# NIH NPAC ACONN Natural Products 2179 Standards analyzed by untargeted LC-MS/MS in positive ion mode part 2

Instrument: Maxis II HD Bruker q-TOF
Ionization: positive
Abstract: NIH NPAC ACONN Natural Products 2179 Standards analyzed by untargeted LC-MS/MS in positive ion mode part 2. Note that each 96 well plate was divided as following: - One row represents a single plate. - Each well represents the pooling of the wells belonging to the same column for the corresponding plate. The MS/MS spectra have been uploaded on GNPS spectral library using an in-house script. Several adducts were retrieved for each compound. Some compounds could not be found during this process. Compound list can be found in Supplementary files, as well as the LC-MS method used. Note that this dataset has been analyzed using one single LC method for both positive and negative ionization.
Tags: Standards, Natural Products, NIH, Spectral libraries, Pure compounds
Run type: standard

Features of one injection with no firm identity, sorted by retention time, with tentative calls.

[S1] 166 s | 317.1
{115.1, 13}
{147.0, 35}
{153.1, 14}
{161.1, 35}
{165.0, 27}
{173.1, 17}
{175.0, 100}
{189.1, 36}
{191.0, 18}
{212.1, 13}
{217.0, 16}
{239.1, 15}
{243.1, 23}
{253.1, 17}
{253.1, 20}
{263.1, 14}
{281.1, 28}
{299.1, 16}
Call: The ion is C18H21O5+.
Ranked candidates: aigialomycin D, CC1CC=CC(O)C(O)CCC=Cc2cc(O)cc(O)c2C(=O)O1 as [M+H-H2O]+ (0.30) | Paecilomycin P, CC1CC=CCC(=O)CCC=Cc2cc(O)cc(O)c2C(=O)O1 as [M+H]+ (0.15) | CC1C=CC(=O)CCCC=Cc2cc(O)cc(O)c2C(=O)OC1 as [M+H]+ (0.07) | CC1C=CCC(=O)CCCC=Cc2cc(O)cc(O)c2C(=O)O1 as [M+H]+ (0.06) | Monocillin VI, CC1CC=CCCC=CC(=O)Cc2cc(O)cc(O)c2C(=O)O1 as [M+H]+ (0.04) | not listed (0.38)

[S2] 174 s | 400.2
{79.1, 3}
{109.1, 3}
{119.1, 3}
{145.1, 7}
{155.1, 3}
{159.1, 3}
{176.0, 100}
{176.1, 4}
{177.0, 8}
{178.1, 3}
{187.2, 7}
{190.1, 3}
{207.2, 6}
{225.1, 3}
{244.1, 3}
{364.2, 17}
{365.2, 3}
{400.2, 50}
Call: Best ion formula, uncertain: C23H30NO5+.

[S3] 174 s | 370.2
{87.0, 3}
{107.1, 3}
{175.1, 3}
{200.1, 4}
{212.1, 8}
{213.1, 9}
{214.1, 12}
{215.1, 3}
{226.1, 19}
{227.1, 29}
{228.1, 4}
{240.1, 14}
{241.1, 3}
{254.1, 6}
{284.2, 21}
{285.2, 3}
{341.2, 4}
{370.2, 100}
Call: Best ion formula, uncertain: C22H28NO4+.

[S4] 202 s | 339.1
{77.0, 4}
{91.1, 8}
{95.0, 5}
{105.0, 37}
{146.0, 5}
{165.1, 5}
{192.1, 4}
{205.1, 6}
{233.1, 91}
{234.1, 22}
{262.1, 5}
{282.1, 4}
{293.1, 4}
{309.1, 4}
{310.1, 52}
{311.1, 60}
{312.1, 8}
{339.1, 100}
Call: Ion C22H15N2O2+, likely [M+H]+ of C22H14N2O2; structure open.

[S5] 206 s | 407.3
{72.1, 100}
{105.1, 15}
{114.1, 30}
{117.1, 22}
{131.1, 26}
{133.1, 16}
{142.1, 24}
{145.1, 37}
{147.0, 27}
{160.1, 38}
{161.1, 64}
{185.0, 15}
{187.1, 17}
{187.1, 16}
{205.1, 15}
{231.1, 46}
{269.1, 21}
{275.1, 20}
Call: Best ion formula, uncertain: C22H35N2O5+.

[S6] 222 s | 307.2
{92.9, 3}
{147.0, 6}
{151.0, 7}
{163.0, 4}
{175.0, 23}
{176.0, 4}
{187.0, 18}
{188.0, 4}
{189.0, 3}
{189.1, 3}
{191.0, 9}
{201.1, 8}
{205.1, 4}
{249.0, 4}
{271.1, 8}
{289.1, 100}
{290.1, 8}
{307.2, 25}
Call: Ion C17H23O5+, likely [M+H]+ of C17H22O5; structure open.

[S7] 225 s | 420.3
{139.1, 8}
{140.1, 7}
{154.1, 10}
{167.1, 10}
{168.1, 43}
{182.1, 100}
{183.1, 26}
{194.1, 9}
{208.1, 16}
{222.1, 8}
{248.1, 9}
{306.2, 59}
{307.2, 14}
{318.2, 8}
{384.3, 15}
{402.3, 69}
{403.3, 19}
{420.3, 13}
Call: Best ion formula, uncertain: C24H38NO5+.

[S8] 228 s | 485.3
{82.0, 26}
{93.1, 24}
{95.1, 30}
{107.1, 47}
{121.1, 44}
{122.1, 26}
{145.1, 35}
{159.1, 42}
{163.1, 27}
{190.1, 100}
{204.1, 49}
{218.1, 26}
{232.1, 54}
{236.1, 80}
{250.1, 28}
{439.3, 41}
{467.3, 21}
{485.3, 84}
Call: Ion C27H37N2O6+, likely [M+H]+ of C27H36N2O6; structure open.
Ranked candidates for C27H36N2O6 [M+H]+: Conglobatin B1, CC1=CC(C)CC(C)C(Cc2cnco2)OC(=O)C(C)=CCCC(C)C(Cc2cnco2)OC1=O (0.44) | CC1=CC(C)CC(C)C(Cc2cnco2)OC(=O)C(C)=CC(C)CCC(Cc2cnco2)OC1=O (in silico) (0.04) | not listed (0.52)

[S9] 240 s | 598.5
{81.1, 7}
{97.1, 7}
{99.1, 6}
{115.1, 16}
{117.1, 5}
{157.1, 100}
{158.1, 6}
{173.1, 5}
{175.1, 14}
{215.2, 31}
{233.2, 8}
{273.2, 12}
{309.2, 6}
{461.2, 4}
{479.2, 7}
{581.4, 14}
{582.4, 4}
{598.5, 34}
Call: Ion C30H64NO10+, likely [M+NH4]+ of C30H60O10; structure open.
Ranked candidates for C30H60O10 [M+NH4]+: C=CCOCC(C)OCC(C)OCC(C)OCC(C)OCC(C)OCC(C)OCC(C)OCC(C)OCC(C)O (in silico) (0.08) | C=CCOC(C)COC(C)COC(C)COC(C)COC(C)COC(C)COC(C)COC(C)COC(C)CO (in silico) (0.08) | not listed (0.84)

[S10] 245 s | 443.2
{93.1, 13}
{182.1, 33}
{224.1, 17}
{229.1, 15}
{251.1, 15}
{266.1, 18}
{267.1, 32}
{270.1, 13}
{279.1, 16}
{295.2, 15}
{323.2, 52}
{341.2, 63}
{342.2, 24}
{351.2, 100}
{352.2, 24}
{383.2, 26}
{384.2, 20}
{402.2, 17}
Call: Best ion formula, uncertain: C25H31O7+.

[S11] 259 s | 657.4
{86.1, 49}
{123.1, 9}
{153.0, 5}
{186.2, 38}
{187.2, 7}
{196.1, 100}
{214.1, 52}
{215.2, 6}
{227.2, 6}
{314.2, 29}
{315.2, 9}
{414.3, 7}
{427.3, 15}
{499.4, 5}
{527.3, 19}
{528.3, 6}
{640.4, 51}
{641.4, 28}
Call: Likely Enniatin B, CC(C)C1OC(=O)C(C(C)C)N(C)C(=O)C(C(C)C)OC(=O)C(C(C)C)N(C)C(=O)C(C(C)C)OC(=O)C(C(C)C)N(C)C1=O (C33H57N3O9, [M+NH4]+). Likely class: Peptidomimetics.
Ranked candidates for C33H57N3O9 [M+NH4]+: Enniatin B, CC(C)C1OC(=O)C(C(C)C)N(C)C(=O)C(C(C)C)OC(=O)C(C(C)C)N(C)C(=O)C(C(C)C)OC(=O)C(C(C)C)N(C)C1=O (0.87) | not listed (0.13)
